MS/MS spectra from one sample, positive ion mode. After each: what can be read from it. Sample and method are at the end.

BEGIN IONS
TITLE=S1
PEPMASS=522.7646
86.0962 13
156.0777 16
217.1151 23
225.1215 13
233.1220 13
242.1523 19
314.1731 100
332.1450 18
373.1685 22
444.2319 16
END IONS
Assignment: Low-mass fragments fit 86.0962 C5H12N+. tR 2.9 min.

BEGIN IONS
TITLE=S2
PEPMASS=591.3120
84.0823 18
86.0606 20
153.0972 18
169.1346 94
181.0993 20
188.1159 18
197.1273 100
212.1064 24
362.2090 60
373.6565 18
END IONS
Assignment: Low-mass fragments fit 169.1346 C9H17N2O+, 86.0606 C4H8NO+. tR 3.6 min.

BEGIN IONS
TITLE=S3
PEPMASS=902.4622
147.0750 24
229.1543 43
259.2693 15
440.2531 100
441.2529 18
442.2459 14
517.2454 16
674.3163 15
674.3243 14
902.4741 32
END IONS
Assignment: Best ion formula, uncertain: C42H64N9O13+. (p = 0.57). tR 3.9 min.

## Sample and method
Organism listed for the study: Homo sapiens
MS platform: maXis
Preparation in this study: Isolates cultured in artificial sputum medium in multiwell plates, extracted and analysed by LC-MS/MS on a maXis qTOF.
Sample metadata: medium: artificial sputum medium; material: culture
Title: CF Strains ASM Media
Tags: Cystic Fibrosis, isolates, pathogen
MassIVE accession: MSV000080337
